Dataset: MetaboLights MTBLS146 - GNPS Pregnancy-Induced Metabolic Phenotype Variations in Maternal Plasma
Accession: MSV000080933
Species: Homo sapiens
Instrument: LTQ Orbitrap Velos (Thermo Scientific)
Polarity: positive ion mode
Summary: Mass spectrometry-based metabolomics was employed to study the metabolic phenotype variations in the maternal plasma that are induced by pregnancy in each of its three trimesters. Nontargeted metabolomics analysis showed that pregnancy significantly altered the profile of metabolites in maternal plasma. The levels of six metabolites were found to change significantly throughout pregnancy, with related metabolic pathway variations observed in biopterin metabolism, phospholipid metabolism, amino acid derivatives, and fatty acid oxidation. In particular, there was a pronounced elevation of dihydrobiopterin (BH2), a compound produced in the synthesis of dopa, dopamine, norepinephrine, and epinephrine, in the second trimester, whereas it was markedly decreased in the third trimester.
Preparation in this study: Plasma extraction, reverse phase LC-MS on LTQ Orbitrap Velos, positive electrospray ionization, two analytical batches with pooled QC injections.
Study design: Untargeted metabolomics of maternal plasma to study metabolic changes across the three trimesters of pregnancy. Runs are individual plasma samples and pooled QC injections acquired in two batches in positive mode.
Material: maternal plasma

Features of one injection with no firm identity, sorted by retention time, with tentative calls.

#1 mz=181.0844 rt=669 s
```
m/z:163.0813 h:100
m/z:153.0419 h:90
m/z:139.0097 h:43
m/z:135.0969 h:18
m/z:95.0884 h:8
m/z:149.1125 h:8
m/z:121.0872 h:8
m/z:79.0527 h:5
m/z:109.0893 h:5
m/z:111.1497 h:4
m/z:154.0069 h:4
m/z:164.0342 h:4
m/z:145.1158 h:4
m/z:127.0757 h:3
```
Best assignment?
Best ion formula, uncertain: C10H13O3+. A better scan would help confirm this. Much of the strong signal is not assigned to this ion.

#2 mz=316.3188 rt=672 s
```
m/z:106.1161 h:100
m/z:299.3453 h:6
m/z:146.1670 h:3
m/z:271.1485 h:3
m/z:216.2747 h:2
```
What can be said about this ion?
Best ion formula, uncertain: C19H42NO2+. A better scan would help confirm this. Much of the strong signal is not assigned to this ion.

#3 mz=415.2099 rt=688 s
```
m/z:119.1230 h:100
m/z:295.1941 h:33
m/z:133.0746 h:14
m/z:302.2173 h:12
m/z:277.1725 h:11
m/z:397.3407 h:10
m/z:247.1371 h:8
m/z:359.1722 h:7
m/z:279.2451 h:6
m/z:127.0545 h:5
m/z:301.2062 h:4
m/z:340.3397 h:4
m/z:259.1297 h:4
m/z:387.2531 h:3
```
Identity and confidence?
Best ion formula, uncertain: C24H31O6+. A better scan would help confirm this. Much of the strong signal is not assigned to this ion.

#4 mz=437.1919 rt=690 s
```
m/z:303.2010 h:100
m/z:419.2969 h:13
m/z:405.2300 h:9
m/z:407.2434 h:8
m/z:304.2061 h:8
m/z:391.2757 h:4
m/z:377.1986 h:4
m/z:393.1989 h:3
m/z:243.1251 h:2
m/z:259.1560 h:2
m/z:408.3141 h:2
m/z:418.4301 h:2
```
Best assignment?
Best ion formula, uncertain: C24H30NaO6+. Another ion of the same compound would help confirm this. Much of the strong signal is not assigned to this ion.

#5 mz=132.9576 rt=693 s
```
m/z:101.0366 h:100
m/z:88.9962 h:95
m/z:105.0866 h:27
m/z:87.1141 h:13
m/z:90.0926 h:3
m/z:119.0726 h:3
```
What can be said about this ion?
Reads as inorganic or metal-containing ion. A better scan would help confirm this.

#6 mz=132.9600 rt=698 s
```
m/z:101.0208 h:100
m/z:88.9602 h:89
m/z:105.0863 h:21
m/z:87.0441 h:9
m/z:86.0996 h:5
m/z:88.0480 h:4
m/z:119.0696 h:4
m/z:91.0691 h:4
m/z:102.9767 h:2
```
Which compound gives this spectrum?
Reads as inorganic or metal-containing ion. A better scan would help confirm this.

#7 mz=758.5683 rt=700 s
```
m/z:496.3796 h:100
m/z:502.3823 h:73
m/z:478.4026 h:40 assignment:C26H57NO4P+
m/z:497.3676 h:31
m/z:503.3663 h:25
m/z:575.5392 h:25 assignment:C38H71O3+
m/z:520.3467 h:18
m/z:576.5593 h:13
m/z:479.4020 h:12
m/z:504.3516 h:10
m/z:521.3093 h:9
m/z:699.5592 h:5
m/z:498.4050 h:5 assignment:C29H57NO3P+
m/z:698.6396 h:4
```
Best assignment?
Best ion formula, uncertain: C42H81NO8P+. A better scan would help confirm this.

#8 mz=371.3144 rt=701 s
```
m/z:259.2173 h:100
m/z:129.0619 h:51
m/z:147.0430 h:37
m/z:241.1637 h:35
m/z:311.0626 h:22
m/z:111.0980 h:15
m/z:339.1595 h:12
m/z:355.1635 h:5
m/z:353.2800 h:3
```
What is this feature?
Best ion formula, uncertain: C22H43O4+. A better scan would help confirm this. Much of the strong signal is not assigned to this ion.

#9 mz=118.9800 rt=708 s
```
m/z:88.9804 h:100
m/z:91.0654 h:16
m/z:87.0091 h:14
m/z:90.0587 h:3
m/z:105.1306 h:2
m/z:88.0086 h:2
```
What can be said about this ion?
Reads as inorganic or metal-containing ion. A better scan would help confirm this.

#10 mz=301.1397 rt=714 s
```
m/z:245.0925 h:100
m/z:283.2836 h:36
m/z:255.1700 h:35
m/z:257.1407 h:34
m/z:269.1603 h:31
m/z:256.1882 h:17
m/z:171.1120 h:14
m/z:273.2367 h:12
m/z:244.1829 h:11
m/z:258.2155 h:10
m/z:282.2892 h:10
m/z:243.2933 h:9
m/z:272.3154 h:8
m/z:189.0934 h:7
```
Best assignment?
Best ion formula, uncertain: C16H22NaO4+. Another ion of the same compound would help confirm this. Much of the strong signal is not assigned to this ion.

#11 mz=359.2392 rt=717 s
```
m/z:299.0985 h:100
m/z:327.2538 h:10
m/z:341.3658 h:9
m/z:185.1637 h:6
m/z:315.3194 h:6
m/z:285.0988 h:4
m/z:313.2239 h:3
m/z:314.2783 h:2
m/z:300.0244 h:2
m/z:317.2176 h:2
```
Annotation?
Reads as siloxane background ion. A better scan would help confirm this.

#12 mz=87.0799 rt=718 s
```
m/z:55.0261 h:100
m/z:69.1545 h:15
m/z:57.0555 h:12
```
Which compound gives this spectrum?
Best ion formula, uncertain: C5H11O+. A better scan would help confirm this. Much of the strong signal is not assigned to this ion.

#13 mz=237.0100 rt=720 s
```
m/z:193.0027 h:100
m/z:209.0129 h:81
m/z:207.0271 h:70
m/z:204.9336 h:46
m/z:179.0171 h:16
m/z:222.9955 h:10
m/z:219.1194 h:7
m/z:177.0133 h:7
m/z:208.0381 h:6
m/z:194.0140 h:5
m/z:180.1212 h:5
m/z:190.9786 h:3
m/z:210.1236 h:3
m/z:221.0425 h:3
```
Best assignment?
Reads as inorganic or metal-containing ion. A better scan would help confirm this.

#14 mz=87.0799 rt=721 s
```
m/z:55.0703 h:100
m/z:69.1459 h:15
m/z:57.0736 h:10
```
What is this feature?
Composition C5H11O+; not identified further. A better scan would help confirm this. Much of the strong signal is not assigned to this ion.

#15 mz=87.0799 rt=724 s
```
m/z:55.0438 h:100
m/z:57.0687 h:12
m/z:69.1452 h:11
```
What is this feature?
Best ion formula, uncertain: C5H11O+. A better scan would help confirm this. Much of the strong signal is not assigned to this ion.

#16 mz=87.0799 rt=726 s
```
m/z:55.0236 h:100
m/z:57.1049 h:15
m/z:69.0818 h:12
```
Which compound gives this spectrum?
Best ion formula, uncertain: C5H11O+. A better scan would help confirm this. Much of the strong signal is not assigned to this ion.

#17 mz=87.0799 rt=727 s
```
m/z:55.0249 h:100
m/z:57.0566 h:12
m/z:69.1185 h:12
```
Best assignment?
Best ion formula, uncertain: C5H11O+. A better scan would help confirm this. Much of the strong signal is not assigned to this ion.

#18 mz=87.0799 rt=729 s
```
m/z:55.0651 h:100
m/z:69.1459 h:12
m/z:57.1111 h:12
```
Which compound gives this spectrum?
Best ion formula, uncertain: C5H11O+. A better scan would help confirm this. Much of the strong signal is not assigned to this ion.

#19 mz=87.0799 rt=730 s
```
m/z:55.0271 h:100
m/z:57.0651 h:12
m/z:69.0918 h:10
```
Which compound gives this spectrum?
Best ion formula, uncertain: C5H11O+. A better scan would help confirm this. Much of the strong signal is not assigned to this ion.

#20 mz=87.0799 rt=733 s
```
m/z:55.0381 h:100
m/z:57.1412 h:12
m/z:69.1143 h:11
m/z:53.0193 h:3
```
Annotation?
Best ion formula, uncertain: C5H11O+. A better scan would help confirm this. Much of the strong signal is not assigned to this ion.

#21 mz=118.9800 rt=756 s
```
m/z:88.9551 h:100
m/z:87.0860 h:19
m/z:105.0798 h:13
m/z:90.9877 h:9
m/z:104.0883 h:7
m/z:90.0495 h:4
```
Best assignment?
Reads as inorganic or metal-containing ion. A better scan would help confirm this.

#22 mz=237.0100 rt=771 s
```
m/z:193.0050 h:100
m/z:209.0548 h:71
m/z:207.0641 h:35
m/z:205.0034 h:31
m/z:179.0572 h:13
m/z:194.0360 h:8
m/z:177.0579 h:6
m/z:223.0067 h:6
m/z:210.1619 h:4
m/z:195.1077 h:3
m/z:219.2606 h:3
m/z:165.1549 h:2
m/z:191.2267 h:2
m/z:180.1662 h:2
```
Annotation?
Reads as inorganic or metal-containing ion. A better scan would help confirm this.

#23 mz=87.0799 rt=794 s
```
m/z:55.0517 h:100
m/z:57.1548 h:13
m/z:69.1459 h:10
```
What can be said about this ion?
Composition C5H11O+; not identified further. A better scan would help confirm this. Much of the strong signal is not assigned to this ion.

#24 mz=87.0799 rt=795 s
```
m/z:55.0531 h:100 assignment:C4H7+ (loss of CH4O)
m/z:57.1537 h:11
m/z:69.1119 h:10
```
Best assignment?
C5H11O+; most likely C5H10O as [M+H]+. No structure assigned. Class: Organooxygen compounds. A better scan would help confirm this.
Chance of each structure for C5H10O [M+H]+: Pentanal, CCCCC=O: 0.06 | 2-Pentanone, CCCC(C)=O: 0.05 | Isovaleraldehyde, CC(C)CC=O: 0.04 | not listed: 0.85

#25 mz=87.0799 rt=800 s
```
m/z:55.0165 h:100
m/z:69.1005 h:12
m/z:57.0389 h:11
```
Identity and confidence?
Composition C5H11O+; not identified further. A better scan would help confirm this. Much of the strong signal is not assigned to this ion.

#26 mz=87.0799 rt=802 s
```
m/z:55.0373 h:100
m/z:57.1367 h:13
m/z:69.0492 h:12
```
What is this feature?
Best ion formula, uncertain: C5H11O+. A better scan would help confirm this. Much of the strong signal is not assigned to this ion.

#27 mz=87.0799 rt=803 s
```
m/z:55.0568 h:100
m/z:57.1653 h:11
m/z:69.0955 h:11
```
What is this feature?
Composition C5H11O+; not identified further. A better scan would help confirm this. Much of the strong signal is not assigned to this ion.

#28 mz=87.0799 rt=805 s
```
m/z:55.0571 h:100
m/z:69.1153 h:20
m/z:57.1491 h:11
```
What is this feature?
Composition C5H11O+; not identified further. A better scan would help confirm this. Much of the strong signal is not assigned to this ion.

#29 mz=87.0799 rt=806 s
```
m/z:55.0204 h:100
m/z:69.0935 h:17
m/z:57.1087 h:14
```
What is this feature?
Best ion formula, uncertain: C5H11O+. A better scan would help confirm this. Much of the strong signal is not assigned to this ion.
